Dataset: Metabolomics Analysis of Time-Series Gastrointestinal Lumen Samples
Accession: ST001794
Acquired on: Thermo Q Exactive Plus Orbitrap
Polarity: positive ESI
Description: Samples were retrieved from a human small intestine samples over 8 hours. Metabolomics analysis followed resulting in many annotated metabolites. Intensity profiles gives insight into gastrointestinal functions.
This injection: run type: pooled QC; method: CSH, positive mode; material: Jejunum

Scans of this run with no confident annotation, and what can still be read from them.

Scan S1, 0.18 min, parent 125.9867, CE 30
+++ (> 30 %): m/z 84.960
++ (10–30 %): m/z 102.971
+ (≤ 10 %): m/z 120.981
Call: Likely calcium adduct ion: CaC3H4NO2+. Confidence 0.65.

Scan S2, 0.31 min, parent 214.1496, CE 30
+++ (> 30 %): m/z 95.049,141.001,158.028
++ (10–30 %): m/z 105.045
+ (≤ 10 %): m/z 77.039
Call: No confident match or formula. The spectrum may be mixed.

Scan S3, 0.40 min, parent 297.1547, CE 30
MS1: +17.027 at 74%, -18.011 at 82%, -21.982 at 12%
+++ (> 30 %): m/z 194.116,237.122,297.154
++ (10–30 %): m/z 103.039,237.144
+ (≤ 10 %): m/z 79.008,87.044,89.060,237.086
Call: Tentative formulas, best first: C11H22N4NaO4+, score 0.30. Low-mass fragments fit 103.039 C4H7O3+, 89.060 C4H9O2+, 87.044 C4H7O2+.

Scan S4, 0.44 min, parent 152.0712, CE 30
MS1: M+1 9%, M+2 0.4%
+++ (> 30 %): m/z 110.060 [C6H8NO+],152.071 [C8H10NO2+ precursor]
Call: Likely formula C8H9NO2 ([M+H]+, ion C8H10NO2+). Confidence 0.79.
Structure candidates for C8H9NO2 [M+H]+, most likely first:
  Acetaminophen, CC(=O)Nc1ccc(O)cc1: 35%
  3-Acetamidophenol, CC(=O)Nc1cccc(O)c1: 6%
  N-[(E)-2-(furan-3-yl)ethenyl]acetamide, CC(=O)NC=Cc1ccoc1: 3%
  something else: 56%

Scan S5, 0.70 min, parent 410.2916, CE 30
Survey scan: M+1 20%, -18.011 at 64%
+++ (> 30 %): m/z 410.292 [C23H40NO5+ precursor]
++ (10–30 %): m/z 119.086 [C9H11+],189.165 [C14H21+],197.853
+ (≤ 10 %): m/z 85.029 [C4H5O2+],91.054 [C7H7+],109.102 [C8H13+],133.101 [C10H13+],135.118 [C10H15+],163.148 [C12H19+],207.177,213.031,233.767
Call: Ion formula C23H40NO5+; adduct and structure open. This scan alone may not settle the call. Confidence 0.96.

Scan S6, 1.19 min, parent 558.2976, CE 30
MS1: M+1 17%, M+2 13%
+++ (> 30 %): m/z 104.107 [C5H14NO+],499.225 [C23H41KO7P+]
++ (10–30 %): m/z 86.097 [C5H12N+],558.298 [C26H50KNO7P+ precursor]
Call: A weak lead: LPC 18:2, C26H50NO7P, [M+K]+. Confidence 0.58.

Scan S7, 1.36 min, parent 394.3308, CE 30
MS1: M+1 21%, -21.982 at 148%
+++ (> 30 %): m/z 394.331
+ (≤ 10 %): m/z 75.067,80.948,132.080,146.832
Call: Ion formula C22H45NNaO3+; adduct and structure open. This ion alone may not settle the call.

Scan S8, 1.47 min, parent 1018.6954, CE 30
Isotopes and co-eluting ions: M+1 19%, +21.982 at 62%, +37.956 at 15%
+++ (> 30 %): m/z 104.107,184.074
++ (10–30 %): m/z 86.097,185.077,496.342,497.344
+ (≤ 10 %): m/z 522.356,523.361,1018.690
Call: Low-mass fragments fit 104.107 C5H14NO+, 86.097 C5H12N+.

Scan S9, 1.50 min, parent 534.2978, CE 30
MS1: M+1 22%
+++ (> 30 %): m/z 104.107 [C5H14NO+],475.225 [C21H41KO7P+],534.297 [C24H50KNO7P+ precursor]
++ (10–30 %): m/z 86.097 [C5H12N+],245.227 [C18H29+],263.238 [C18H31O+],337.277
+ (≤ 10 %): m/z 81.070 [C6H9+],95.086 [C7H11+],199.042
Call: Probably LPC 16:0, C24H50NO7P, as [M+K]+. Confidence 0.76.

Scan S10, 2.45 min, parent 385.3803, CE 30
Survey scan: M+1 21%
+++ (> 30 %): m/z 324.327 [C21H42NO+]
++ (10–30 %): m/z 385.380 [C23H49N2O2+ precursor]
Call: Best ion formula, uncertain: C23H49N2O2+. Confidence 0.90.
Structure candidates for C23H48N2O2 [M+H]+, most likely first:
  N,N-dimethyl-3-(octadecanoylamino)propan-1-amine oxide, CCCCCCCCCCCCCCCCCC(=O)NCCC[N+](C)(C)[O-]: 33%
  N-[2-(2-hydroxyethylamino)ethyl]nonadecanamide, CCCCCCCCCCCCCCCCCCC(=O)NCCNCCO: 5%
  something else: 62%

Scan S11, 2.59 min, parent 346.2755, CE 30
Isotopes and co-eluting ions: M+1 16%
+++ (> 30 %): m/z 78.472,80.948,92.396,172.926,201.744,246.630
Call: Ion formula C22H36NO2+; adduct and structure open. This scan alone may not settle the call. Much of the strong signal is not assigned to this ion.

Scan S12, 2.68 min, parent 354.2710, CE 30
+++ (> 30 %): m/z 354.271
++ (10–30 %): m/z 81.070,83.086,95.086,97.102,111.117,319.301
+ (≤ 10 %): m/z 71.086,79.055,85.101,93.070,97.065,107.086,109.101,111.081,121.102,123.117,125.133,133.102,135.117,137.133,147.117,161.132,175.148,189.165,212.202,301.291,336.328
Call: Low-mass fragments fit 147.117 C11H15+, 137.133 C10H17+, 135.117 C10H15+, 133.102 C10H13+, 125.133 C9H17+, 121.102 C9H13+, 111.117 C8H15+, 111.081 C7H11O+, 109.101 C8H13+, 107.086 C8H11+, 97.102 C7H13+, 97.065 C6H9O+, 95.086 C7H11+, 93.070 C7H9+, 85.101 C6H13+, 83.086 C6H11+, 81.070 C6H9+, 79.055 C6H7+, 71.086 C5H11+. The spectrum may be mixed.

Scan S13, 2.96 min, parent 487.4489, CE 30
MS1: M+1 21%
+++ (> 30 %): m/z 102.128 [C6H16N+]
+ (≤ 10 %): m/z 270.065,313.166,464.683
Call: Best ion formula, uncertain: C28H59N2O4+. Confidence 0.55.

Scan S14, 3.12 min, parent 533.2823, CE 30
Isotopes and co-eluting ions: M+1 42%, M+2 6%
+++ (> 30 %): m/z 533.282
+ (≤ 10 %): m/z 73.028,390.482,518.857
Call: Best ion formula, uncertain: C35H37N2O3+. This scan alone may not settle the call.

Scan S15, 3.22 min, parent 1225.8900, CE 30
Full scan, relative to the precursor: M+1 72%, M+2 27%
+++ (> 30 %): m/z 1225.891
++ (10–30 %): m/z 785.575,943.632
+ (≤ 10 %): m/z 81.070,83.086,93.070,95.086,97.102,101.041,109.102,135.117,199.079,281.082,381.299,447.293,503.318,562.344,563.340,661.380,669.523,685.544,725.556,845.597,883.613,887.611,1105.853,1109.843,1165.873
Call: Low-mass fragments fit 135.117 C10H15+, 109.102 C8H13+, 97.102 C7H13+, 95.086 C7H11+, 93.070 C7H9+, 83.086 C6H11+, 81.070 C6H9+.

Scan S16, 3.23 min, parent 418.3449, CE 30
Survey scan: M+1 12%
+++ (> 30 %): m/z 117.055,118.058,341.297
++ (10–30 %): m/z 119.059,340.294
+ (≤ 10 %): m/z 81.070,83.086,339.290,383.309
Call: Ion formula C23H46NO5+; adduct and structure open. The selected precursor is its M+2 isotope peak.

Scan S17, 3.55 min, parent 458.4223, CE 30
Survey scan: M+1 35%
+++ (> 30 %): m/z 88.112 [C5H14N+]
Call: Best ion formula, uncertain: C27H56NO4+. This scan alone may not settle the call. Confidence 0.88.
Structure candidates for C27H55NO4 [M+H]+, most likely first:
  CCCCC(=O)OCC(C)(CC)COC(CCC(C)(CC)NC(CC)CC)(OC)C(C)C: 5%
  something else: 95%

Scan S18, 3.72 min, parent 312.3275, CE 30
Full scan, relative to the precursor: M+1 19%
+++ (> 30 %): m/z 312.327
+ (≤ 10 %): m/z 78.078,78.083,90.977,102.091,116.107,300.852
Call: Ion formula C20H42NO+; adduct and structure open. This scan alone may not settle the call.

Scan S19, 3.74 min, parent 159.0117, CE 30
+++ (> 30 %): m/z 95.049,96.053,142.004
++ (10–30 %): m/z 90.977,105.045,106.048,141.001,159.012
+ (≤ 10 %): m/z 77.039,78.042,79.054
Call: Ion formula C6H7O3S+; adduct and structure open. Much of the strong signal is not assigned to this ion. The spectrum may be mixed.
